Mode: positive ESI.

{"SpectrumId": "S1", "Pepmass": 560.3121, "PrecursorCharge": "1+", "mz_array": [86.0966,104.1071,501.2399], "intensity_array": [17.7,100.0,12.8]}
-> Probably LPC 18:1, C26H52NO7P, as [M+K]+. (p = 0.89). Observed at 6.4 min.
Annotated peaks: 501.2399 C23H43KO7P+ | 104.1071 C5H14NO+ | 86.0966 C5H12N+

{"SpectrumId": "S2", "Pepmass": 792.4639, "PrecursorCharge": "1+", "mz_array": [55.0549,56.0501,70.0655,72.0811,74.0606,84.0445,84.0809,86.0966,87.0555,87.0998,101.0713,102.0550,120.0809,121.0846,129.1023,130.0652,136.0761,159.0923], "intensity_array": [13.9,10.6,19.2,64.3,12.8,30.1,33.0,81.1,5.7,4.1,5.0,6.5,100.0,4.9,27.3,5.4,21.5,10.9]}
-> Ion formula probably C37H62N9O10+. (p = 0.58). Observed at 6.4 min.
Annotated peaks: 159.0923 C10H11N2+ | 136.0761 C8H10NO+ | 130.0652 C9H8N+ | 129.1023 C6H13N2O+ | 120.0809 C8H10N+ | 102.0550 C4H8NO2+ | 101.0713 C4H9N2O+ | 87.0555 C3H7N2O+ | 86.0966 C5H12N+ | 84.0809 C5H10N+ | 84.0445 C4H6NO+ | 74.0606 C3H8NO+ | 72.0811 C4H10N+ | 70.0655 C4H8N+ | 56.0501 C3H6N+ | 55.0549 C4H7+

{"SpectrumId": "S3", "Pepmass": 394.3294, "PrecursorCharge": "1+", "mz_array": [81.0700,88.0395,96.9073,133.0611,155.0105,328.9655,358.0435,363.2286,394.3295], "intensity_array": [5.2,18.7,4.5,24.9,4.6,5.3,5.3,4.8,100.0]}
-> Ion formula probably C22H45NNaO3+. Another ion of the same compound would help confirm this. Observed at 6.5 min.

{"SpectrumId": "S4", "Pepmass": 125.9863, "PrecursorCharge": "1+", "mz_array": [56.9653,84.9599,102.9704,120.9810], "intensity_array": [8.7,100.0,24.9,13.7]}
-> Reads as calcium adduct ion (CaC3H4NO2+). (p = 0.65). Observed at 6.4 min.

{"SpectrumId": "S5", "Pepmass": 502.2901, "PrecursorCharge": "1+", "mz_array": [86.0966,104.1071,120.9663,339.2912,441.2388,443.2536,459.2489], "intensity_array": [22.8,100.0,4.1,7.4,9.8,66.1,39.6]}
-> Probably LPE 18:1, C23H46NO7P, as [M+Na]+. (p = 0.86). Observed at 6.4 min.
Annotated peaks: 459.2489 C21H41NaO7P+ | 443.2536 C21H41NaO6P+ | 441.2388 C21H39NaO6P+ | 339.2912 C21H39O3+ | 104.1071 C5H14NO+ | 86.0966 C5H12N+

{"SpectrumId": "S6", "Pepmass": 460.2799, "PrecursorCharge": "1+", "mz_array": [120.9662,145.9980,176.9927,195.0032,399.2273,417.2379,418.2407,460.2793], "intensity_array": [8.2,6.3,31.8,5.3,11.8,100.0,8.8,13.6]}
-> Tentatively the lipid LPE O-16:1 (C21H44NO6P, [M+Na]+). (p = 0.54). Observed at 6.4 min.
Annotated peaks: 460.2793 precursor | 417.2379 C19H39NaO6P+ | 399.2273 C19H37NaO5P+ | 195.0032 C3H9NaO6P+ | 176.9927 C3H7NaO5P+ | 145.9980 C2H6NNaO3P+

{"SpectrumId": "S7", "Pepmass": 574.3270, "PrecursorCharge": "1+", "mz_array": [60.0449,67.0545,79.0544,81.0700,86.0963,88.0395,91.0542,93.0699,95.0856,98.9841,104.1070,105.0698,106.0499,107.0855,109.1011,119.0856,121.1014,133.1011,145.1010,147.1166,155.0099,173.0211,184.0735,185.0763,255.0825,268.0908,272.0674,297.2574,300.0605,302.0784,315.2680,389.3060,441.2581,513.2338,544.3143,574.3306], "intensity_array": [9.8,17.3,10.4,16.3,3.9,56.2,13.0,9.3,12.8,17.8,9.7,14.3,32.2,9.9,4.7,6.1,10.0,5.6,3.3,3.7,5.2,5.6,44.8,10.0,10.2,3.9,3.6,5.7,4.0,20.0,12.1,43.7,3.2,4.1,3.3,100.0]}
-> Ion formula probably C27H54KNO7P+. Another ion of the same compound would help confirm this. (p = 0.51). Observed at 6.5 min.
Annotated peaks: 574.3306 precursor | 389.3060 C25H41O3+ | 315.2680 C22H35O+ | 300.0605 C7H20KNO7P+ | 297.2574 C22H33+ | 147.1166 C11H15+ | 145.1010 C11H13+ | 133.1011 C10H13+ | 121.1014 C9H13+ | 119.0856 C9H11+ | 109.1011 C8H13+ | 107.0855 C8H11+ | 106.0499 C3H8NO3+ | 105.0698 C8H9+ | 104.1070 C5H14NO+ | 95.0856 C7H11+ | 93.0699 C7H9+ | 91.0542 C7H7+ | 88.0395 C3H6NO2+ | 86.0963 C5H12N+ | 81.0700 C6H9+ | 79.0544 C6H7+ | 67.0545 C5H7+ | 60.0449 C2H6NO+

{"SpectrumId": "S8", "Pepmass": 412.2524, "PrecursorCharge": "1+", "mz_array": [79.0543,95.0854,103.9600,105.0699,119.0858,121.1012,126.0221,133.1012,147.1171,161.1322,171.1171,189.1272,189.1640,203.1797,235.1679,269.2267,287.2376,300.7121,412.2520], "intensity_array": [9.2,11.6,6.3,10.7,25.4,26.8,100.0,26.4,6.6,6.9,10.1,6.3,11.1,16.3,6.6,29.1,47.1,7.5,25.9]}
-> Tentatively the lipid FA 20:4 amide of taurine (C22H37NO4S, [M+H]+). (p = 0.67). Observed at 6.4 min.
Annotated peaks: 412.2520 precursor | 287.2376 C20H31O+ | 269.2267 C20H29+ | 203.1797 C15H23+ | 189.1640 C14H21+ | 189.1272 C13H17O+ | 171.1171 C13H15+ | 161.1322 C12H17+ | 147.1171 C11H15+ | 133.1012 C10H13+ | 126.0221 C2H8NO3S+ | 121.1012 C9H13+ | 119.0858 C9H11+ | 105.0699 C8H9+ | 95.0854 C7H11+ | 79.0543 C6H7+
